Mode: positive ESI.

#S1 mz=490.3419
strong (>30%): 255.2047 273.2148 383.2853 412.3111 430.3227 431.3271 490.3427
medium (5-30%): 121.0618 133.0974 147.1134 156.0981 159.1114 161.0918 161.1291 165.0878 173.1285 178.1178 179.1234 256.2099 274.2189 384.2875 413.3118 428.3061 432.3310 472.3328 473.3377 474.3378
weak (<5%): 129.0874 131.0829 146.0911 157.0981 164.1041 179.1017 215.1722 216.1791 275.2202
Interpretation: Losses from the precursor: H2O to 472.3328, C2H4O2 to 430.3227. RT 6.7 min.

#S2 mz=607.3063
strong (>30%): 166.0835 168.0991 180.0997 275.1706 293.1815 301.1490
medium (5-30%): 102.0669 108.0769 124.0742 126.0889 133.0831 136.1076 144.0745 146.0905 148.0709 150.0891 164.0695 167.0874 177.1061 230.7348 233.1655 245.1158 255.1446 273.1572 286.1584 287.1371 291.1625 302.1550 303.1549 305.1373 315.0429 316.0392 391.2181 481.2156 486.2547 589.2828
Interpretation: Likely formula C33H42N4O7 ([M+H]+, ion C33H43N4O7+). Likely class: Tetrapyrroles and derivatives. A better scan would help confirm this. RT 6.5 min.
Peaks:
  102.0669 C3H8N3O+
  136.1076 C4H14N3O2+
  148.0709 C4H10N3O3+
  164.0695 C9H10NO2+
  168.0991 C4H14N3O4+
  233.1655 C14H21N2O+
  275.1706 C11H23N4O4+
  293.1815 C11H25N4O5+
  301.1490 C12H21N4O5+
  391.2181 C16H31N4O7+
  481.2156 C30H29N2O4+
  486.2547 C26H36N3O6+

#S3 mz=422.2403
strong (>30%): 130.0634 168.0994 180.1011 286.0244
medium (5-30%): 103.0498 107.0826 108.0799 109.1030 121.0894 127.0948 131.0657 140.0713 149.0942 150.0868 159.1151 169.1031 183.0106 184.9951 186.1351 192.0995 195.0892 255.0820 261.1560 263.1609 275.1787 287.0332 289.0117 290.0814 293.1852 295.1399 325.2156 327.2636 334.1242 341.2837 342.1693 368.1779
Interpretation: Likely formula C25H31N3O3 ([M+H]+, ion C25H32N3O3+). RT 7.1 min.
Peaks:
  103.0498 C3H7N2O2+
  107.0826 C3H11N2O2+
  108.0799 C7H10N+
  109.1030 C8H13+
  130.0634 C9H8N+
  140.0713 C7H10NO2+
  150.0868 C4H12N3O3+
  159.1151 C12H15+
  180.1011 C10H14NO2+
  293.1852 C16H25N2O3+
  325.2156 C22H29O2+

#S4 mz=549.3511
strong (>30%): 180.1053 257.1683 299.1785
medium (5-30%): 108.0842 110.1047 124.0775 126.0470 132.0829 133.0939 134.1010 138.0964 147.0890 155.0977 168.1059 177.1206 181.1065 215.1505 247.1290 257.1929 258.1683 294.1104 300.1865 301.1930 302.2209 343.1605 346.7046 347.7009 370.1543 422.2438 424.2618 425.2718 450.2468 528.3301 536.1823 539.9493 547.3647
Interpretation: Fragments with one fitting formula: 124.0775 C7H10NO+. RT 7.3 min.

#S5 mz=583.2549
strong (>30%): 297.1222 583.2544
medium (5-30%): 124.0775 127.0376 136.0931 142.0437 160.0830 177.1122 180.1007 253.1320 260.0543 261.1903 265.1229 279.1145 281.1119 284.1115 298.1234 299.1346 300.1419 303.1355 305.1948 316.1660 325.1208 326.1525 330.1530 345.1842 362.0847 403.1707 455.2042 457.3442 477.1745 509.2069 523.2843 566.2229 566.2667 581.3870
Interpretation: Tentative composition C33H35N4O6+. RT 7.1 min.
Peaks:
  124.0775 C7H10NO+
  260.0543 C13H10NO5+
  265.1229 C18H17O2+
  281.1119 C13H17N2O5+
  284.1115 C13H18NO6+
  299.1346 C12H19N4O5+
  403.1707 C29H23O2+
  455.2042 C27H27N4O3+
  509.2069 C31H29N2O5+
  566.2229 C33H32N3O6+
  583.2544 C33H35N4O6+ (precursor)

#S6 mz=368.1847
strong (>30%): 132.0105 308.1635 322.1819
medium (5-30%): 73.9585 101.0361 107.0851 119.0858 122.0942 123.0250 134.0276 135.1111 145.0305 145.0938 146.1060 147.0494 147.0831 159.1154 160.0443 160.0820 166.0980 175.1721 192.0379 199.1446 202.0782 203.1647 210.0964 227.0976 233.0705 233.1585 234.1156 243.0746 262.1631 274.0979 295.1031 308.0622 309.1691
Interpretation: Likely formula C19H29NO4S ([M+H]+, ion C19H30NO4S+). A better scan would help confirm this. RT 6.6 min.
Peaks:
  107.0851 C8H11+
  119.0858 C9H11+
  123.0250 C7H7S+
  132.0105 C4H6NO2S+
  134.0276 C4H8NO2S+
  145.0305 C6H9O2S+
  147.0494 C6H11O2S+
  147.0831 C7H15OS+
  159.1154 C12H15+
  160.0443 C6H10NO2S+
  203.1647 C11H23O3+
  210.0964 C11H16NOS+
  233.1585 C12H25O2S+
  234.1156 C10H20NO3S+
  262.1631 C16H24NS+
  295.1031 C15H19O4S+
  322.1819 C18H28NO2S+

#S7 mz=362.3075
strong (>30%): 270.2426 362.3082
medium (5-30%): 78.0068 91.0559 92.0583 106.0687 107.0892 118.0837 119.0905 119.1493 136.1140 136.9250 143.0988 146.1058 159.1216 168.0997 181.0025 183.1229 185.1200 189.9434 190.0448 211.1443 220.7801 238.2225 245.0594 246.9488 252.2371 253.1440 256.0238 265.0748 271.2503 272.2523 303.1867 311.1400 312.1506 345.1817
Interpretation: Tentative composition C23H40NO2+. RT 7.1 min.
Peaks:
  91.0559 C7H7+
  136.1140 C9H14N+
  270.2426 C16H32NO2+
  362.3082 C23H40NO2+ (precursor)

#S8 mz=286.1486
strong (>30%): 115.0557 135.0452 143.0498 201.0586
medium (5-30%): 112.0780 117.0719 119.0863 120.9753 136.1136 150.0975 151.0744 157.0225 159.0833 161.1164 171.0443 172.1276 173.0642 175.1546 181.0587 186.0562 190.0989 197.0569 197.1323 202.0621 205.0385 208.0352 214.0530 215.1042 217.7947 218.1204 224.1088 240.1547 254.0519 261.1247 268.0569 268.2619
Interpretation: Candidate ion formulas, none certain: C14H24NO3S+, score 0.11. Fragments with one fitting formula: 136.1136 C9H14N+. RT 7.6 min.

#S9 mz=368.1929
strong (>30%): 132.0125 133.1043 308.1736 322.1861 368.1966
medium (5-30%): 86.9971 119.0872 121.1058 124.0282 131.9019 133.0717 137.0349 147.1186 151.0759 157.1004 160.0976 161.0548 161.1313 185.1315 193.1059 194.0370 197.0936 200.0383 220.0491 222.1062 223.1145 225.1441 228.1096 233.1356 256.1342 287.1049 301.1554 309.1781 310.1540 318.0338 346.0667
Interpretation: Tentative composition C19H30NO4S+. A better scan would help confirm this. RT 6.6 min.
Peaks:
  132.0125 C4H6NO2S+
  133.1043 C7H17S+
  151.0759 C9H11O2+
  157.1004 C12H13+
  160.0976 C7H14NO3+
  161.1313 C12H17+
  185.1315 C14H17+
  193.1059 C12H17S+
  200.0383 C8H10NO3S+
  223.1145 C13H19OS+
  233.1356 C15H21S+
  322.1861 C18H28NO2S+

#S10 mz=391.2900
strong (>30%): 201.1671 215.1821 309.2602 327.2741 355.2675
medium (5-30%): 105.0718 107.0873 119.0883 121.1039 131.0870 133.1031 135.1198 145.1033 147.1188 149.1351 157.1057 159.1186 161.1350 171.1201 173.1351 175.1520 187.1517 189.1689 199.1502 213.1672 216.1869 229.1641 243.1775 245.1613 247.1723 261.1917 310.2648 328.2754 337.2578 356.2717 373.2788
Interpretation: Candidate ion formulas, none certain: C21H43O4S+, score 0.12. Losses from the precursor: H2O to 373.2788, 2 H2O to 355.2675, 3 H2O to 337.2578, CH2O2 + H2O to 327.2741. Fragments with one fitting formula: 107.0873 C8H11+. RT 7.4 min.

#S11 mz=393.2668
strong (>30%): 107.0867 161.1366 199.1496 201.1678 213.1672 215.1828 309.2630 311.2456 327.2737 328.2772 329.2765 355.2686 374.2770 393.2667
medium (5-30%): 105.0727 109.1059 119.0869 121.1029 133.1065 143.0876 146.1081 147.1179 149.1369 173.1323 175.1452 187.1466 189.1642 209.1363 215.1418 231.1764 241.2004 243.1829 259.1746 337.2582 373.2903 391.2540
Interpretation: Tentative composition C23H37O5+. A better scan would help confirm this. Much of the strong signal is not assigned to this ion. RT 7.4 min.

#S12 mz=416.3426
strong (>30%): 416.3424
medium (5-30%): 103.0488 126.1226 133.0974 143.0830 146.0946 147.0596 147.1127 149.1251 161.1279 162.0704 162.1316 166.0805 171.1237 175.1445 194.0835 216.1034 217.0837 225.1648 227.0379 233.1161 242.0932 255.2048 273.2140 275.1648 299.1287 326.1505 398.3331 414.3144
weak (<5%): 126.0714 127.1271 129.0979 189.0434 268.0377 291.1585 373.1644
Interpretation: Losses from the precursor: H2O to 398.3331. Fragments with one fitting formula: 103.0488 C3H7N2O2+. RT 6.8 min.

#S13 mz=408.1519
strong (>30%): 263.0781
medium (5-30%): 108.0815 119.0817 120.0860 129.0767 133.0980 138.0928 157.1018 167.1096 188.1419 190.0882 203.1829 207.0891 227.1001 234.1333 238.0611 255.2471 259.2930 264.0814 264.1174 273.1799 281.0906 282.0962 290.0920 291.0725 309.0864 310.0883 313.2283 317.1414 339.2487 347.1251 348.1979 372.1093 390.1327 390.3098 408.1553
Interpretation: Likely formula C22H21N3O5 ([M+H]+, ion C22H22N3O5+). A better scan would help confirm this. RT 7.1 min.
Possible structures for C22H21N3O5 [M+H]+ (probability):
  CC(C)C(NC(=O)c1cc2c([nH]c3ccccc32)c(-c2ccc(CO)o2)n1)C(=O)O (in silico) 15%
  something else 85%
Peaks:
  108.0815 C7H10N+
  119.0817 C4H11N2O2+
  133.0980 C5H13N2O2+
  138.0928 C8H12NO+
  157.1018 C12H13+
  190.0882 C11H12NO2+
  227.1001 C10H15N2O4+
  238.0611 C13H8N3O2+
  281.0906 C16H13N2O3+
  290.0920 C17H12N3O2+
  309.0864 C17H13N2O4+
  310.0883 C21H12NO2+
  408.1553 C22H22N3O5+ (precursor)

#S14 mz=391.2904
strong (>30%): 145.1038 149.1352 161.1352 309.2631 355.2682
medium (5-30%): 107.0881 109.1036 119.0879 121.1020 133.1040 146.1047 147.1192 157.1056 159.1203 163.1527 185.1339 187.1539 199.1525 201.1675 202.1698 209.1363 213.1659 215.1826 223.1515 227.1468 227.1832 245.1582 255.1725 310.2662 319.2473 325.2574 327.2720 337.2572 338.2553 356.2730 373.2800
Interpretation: Losses from the precursor: H2O to 373.2800, 2 H2O to 355.2682, 3 H2O to 337.2572, CH2O2 + H2O to 327.2720. Fragments with one fitting formula: 121.1020 C9H13+. RT 7.8 min.

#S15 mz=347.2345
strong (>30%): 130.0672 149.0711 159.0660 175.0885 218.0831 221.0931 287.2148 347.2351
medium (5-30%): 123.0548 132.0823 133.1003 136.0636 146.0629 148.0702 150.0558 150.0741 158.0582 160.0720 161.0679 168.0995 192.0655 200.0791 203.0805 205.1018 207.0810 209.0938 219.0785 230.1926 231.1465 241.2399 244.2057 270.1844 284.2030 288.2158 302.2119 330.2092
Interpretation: Likely formula C20H30N2O3 ([M+H]+, ion C20H31N2O3+). RT 7.1 min.
Peaks:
  123.0548 C6H7N2O+
  132.0823 C9H10N+
  133.1003 C10H13+
  149.0711 C8H9N2O+
  150.0558 C8H8NO2+
  175.0885 C10H11N2O+
  192.0655 C10H10NO3+
  203.0805 C11H11N2O2+
  209.0938 C10H13N2O3+
  218.0831 C12H12NO3+
  219.0785 C11H11N2O3+
  221.0931 C11H13N2O3+
  230.1926 C16H24N+
  244.2057 C17H26N+
  270.1844 C18H24NO+
  284.2030 C19H26NO+
  287.2148 C18H27N2O+
  302.2119 C19H28NO2+
  330.2092 C20H28NO3+
  347.2351 C20H31N2O3+ (precursor)

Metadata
Species: Homo sapiens
Acquired on: maXis
Study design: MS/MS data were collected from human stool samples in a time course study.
Material: stool
Method: maXis instrument, MS/MS
Study: Human Stool Study from Human Stool
